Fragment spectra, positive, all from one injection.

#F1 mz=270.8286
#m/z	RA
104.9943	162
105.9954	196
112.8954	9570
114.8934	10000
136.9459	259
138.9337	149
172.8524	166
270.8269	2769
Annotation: Likely inorganic or metal-containing ion. tR 0.4 min.

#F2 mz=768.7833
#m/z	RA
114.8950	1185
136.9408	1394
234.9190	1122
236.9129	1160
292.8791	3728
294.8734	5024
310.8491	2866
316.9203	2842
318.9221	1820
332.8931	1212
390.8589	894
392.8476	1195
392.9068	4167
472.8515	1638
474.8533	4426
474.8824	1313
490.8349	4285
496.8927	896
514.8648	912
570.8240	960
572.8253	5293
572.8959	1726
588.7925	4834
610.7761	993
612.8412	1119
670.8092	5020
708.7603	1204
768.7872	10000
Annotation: Neutral losses: C2H4O2 to 708.7603, H3PO4 to 670.8092. tR 0.4 min.

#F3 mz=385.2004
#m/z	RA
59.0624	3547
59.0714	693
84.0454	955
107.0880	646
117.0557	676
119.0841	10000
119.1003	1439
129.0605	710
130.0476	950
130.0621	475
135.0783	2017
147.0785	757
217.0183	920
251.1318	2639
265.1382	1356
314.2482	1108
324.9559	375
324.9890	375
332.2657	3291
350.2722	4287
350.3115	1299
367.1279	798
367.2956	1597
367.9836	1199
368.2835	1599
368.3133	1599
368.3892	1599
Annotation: Small ions: 117.0557 C5H9O3+, 84.0454 C4H6NO+. tR 1.0 min.

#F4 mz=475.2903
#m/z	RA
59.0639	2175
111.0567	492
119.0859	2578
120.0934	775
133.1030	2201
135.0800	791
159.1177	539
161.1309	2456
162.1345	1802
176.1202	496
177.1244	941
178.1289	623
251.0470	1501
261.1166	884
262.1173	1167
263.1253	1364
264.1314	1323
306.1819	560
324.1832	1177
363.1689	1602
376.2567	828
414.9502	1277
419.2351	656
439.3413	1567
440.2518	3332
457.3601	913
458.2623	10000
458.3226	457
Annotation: Small ions: 159.1177 C12H15+, 119.0859 C9H11+. Formula candidates: C23H40N4NaO5+ 0.11. tR 1.0 min.

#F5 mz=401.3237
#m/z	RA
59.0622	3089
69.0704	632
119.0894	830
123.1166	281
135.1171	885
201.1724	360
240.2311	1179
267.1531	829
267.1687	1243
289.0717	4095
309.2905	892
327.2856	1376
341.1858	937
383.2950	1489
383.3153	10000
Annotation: Neutral losses: H2O to 383.3153. Small ions: 135.1171 C10H15+, 69.0704 C5H9+. tR 2.0 min.

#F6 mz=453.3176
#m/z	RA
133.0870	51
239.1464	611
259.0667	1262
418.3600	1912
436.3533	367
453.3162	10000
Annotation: Composition C24H46NaO6+; not identified further. Another ion of the same compound would help confirm this. tR 3.5 min.

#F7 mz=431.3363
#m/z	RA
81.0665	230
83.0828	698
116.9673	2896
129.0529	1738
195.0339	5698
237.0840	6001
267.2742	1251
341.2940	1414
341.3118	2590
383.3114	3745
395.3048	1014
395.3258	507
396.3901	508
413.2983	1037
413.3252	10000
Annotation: Ion formula probably C24H47O6+. tR 3.8 min.

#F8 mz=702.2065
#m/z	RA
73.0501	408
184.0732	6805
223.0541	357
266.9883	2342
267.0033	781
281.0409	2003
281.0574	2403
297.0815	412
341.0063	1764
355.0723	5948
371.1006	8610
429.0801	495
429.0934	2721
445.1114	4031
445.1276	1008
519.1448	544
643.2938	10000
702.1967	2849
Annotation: Likely siloxane background ion. tR 5.1 min.

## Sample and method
Source: Homo sapiens
Sample: material: fasted plasma; clinical group: bipolar disorder (type I); method: positive mode QTOF
Study: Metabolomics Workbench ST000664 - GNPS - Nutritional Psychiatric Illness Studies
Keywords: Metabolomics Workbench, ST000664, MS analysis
